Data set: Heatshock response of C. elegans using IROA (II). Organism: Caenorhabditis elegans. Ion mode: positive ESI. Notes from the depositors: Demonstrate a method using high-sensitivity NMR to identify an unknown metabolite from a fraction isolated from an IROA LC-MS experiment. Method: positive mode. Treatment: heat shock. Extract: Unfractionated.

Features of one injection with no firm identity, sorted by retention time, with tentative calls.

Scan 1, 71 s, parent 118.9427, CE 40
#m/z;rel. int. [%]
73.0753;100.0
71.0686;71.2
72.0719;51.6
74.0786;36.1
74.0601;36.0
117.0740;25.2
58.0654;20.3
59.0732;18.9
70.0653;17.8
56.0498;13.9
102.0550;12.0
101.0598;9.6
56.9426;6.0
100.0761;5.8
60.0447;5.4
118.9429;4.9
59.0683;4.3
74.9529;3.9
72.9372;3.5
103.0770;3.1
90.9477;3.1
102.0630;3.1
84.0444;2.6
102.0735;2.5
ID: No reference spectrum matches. Formula: undetermined. The spectrum may be mixed.

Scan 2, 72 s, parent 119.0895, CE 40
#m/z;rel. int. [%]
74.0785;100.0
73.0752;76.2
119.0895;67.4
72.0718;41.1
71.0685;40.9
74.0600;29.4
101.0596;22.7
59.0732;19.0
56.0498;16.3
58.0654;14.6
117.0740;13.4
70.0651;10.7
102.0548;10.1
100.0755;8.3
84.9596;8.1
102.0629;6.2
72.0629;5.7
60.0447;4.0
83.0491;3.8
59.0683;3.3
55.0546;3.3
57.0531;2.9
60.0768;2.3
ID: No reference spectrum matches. Formula: undetermined. The spectrum may be mixed.

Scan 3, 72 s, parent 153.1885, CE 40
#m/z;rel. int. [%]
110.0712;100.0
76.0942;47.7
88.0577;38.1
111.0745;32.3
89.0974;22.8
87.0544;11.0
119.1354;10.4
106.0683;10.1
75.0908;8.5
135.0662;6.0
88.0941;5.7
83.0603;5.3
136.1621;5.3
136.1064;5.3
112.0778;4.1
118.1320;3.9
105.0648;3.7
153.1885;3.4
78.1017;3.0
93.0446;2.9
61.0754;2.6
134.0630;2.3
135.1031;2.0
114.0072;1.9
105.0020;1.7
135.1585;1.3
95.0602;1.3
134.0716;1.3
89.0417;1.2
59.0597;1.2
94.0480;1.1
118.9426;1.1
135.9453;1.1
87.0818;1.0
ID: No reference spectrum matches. Formula: undetermined. The spectrum may be mixed.

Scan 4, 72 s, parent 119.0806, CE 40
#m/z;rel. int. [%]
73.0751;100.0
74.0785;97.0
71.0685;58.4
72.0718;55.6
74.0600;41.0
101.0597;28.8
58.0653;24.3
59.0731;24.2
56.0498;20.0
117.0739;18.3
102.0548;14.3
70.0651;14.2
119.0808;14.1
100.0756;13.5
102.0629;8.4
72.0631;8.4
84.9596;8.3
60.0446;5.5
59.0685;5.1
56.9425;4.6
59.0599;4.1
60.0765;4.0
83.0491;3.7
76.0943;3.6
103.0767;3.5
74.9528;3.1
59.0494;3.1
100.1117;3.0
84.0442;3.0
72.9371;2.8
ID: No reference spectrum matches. Formula: undetermined. Precursor loses CH3NO to 74.0600, CH2O2 to 73.0751. Fragments with one fitting formula: 102.0548 C4H8NO2+, 74.0600 C3H8NO+, 70.0651 C4H8N+, 58.0653 C3H8N+, 56.0498 C3H6N+. The spectrum may be mixed.

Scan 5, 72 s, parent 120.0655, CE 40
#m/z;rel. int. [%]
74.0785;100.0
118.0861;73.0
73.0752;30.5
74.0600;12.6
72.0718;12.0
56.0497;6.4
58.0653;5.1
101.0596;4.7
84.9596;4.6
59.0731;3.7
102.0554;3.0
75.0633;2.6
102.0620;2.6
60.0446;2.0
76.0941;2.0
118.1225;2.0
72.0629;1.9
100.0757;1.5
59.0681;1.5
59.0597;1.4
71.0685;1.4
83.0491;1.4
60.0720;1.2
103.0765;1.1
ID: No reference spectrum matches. Formula: undetermined. Fragments with one fitting formula: 74.0600 C3H8NO+, 58.0653 C3H8N+, 56.0497 C3H6N+. The spectrum may be mixed.

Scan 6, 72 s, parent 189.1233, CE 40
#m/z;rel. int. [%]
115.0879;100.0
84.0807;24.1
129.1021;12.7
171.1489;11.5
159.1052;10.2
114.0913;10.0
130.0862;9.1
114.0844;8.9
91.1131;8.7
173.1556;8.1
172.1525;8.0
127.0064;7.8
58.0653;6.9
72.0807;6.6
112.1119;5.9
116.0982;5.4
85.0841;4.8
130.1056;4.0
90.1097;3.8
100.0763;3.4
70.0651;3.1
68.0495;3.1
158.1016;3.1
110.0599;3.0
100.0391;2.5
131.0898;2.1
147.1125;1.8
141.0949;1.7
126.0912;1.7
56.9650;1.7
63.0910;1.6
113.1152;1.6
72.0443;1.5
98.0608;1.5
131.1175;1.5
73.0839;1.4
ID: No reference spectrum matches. Formula: undetermined. Fragments with one fitting formula: 130.0862 C6H12NO2+, 129.1021 C6H13N2O+, 114.0913 C6H12NO+, 84.0807 C5H10N+, 58.0653 C3H8N+. The spectrum may be mixed.

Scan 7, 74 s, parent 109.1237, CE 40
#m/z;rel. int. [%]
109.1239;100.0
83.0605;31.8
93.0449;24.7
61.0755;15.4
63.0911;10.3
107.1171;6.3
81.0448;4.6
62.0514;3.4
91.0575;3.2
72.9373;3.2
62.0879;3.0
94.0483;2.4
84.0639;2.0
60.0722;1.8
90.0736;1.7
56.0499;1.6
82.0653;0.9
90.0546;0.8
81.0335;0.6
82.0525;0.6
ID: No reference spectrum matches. Formula: undetermined.

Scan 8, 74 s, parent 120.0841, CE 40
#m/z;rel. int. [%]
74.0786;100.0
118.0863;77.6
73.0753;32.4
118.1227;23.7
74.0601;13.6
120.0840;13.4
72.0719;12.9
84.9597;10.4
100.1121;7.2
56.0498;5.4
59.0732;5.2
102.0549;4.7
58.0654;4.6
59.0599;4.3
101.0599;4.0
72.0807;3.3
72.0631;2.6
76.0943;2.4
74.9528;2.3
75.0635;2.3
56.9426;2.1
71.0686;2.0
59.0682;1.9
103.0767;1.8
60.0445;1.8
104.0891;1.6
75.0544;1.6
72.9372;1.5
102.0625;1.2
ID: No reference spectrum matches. Formula: undetermined. Precursor loses CH2O2 to 74.0786. The spectrum may be mixed.

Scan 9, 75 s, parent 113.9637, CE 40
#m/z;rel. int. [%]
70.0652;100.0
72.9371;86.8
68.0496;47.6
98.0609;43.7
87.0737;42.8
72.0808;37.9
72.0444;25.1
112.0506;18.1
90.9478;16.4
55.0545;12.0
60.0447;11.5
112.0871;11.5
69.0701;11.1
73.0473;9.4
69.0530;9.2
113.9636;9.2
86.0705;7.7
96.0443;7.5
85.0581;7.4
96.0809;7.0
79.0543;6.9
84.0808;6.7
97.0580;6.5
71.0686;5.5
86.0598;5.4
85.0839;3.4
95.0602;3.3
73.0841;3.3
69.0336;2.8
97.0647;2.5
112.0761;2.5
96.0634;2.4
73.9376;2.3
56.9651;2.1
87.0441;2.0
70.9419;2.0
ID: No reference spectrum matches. Formula: undetermined. The spectrum may be mixed.

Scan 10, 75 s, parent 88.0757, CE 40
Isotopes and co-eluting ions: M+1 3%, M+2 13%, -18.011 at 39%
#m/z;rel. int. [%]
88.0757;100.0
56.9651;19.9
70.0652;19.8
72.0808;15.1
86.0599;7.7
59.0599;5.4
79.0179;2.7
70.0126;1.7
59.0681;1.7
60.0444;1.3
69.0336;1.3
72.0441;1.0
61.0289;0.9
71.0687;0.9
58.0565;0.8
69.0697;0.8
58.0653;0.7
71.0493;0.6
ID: Assigned ions: 72.0441 C3H6NO+, 70.0652 C4H8N+, 60.0444 C2H6NO+. C4H10NO+; most likely C4H9NO as [M+H]+. No structure assigned.

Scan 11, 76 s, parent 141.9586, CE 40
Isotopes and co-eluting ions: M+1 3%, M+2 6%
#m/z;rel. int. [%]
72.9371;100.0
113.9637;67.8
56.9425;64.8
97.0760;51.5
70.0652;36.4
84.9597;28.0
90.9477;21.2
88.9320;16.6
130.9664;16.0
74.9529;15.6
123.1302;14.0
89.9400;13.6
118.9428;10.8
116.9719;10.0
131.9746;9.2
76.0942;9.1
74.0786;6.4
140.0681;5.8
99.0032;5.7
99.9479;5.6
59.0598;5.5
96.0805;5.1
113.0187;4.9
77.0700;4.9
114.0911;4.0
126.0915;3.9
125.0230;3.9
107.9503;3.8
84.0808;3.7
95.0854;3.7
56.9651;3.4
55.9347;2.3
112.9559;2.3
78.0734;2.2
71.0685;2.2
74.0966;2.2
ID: Reads as inorganic or metal-containing ion. (p = 0.80)

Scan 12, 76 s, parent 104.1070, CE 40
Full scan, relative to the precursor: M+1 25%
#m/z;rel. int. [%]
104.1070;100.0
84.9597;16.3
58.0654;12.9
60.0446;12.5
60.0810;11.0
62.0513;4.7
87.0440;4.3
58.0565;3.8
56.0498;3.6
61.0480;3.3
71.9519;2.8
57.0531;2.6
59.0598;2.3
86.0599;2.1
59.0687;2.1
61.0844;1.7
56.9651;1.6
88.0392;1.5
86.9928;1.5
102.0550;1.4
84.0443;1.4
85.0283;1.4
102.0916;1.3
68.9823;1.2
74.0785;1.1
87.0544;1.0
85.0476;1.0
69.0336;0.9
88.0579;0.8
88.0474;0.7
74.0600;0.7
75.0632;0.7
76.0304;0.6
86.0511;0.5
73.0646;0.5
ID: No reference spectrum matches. Formula: undetermined. Precursor loses C2H6O to 58.0654. Fragments with one fitting formula: 102.0916 C5H12NO+, 60.0810 C3H10N+, 60.0446 C2H6NO+, 58.0654 C3H8N+.

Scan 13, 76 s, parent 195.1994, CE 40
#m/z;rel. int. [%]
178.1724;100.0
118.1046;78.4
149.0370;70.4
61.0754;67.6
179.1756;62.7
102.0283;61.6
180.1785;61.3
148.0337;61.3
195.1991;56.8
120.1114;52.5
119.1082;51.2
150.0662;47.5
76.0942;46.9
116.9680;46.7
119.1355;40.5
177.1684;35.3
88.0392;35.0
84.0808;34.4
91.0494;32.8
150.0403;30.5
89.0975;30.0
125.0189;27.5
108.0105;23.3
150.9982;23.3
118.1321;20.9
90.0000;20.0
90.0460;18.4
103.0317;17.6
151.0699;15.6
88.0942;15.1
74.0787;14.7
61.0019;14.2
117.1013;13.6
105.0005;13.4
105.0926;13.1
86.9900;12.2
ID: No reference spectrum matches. Formula: undetermined. Precursor loses NH3 to 178.1724. The spectrum may be mixed.

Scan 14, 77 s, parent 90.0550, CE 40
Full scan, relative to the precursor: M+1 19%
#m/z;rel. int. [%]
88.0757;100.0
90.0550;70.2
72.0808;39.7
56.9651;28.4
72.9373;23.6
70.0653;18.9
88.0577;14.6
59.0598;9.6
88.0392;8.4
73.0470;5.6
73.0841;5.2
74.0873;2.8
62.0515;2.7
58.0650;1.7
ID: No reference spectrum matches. Formula: undetermined. Fragments with one fitting formula: 88.0392 C3H6NO2+.

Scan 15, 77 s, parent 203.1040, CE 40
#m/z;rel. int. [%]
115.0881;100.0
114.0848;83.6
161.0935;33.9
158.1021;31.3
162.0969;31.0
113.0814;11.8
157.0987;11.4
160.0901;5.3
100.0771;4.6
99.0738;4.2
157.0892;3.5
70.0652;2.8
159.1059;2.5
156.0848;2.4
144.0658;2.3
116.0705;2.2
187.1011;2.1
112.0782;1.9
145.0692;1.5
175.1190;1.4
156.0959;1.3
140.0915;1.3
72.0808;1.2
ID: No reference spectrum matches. Formula: undetermined. Precursor loses C2H2O to 161.0935. The spectrum may be mixed.

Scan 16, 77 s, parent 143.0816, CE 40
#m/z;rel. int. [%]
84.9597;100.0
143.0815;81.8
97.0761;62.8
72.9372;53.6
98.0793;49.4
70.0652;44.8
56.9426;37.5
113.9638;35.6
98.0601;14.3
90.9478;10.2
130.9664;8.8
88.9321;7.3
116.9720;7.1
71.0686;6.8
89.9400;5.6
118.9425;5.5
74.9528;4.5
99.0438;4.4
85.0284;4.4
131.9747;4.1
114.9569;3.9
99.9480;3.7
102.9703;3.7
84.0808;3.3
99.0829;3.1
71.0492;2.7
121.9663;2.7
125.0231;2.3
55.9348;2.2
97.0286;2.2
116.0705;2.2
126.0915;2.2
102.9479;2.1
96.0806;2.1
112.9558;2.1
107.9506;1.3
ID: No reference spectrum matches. Formula: undetermined. Precursor loses CH3NO to 98.0601, CH2O2 to 97.0761. Fragments with one fitting formula: 98.0601 C5H8NO+, 97.0761 C5H9N2+, 70.0652 C4H8N+.
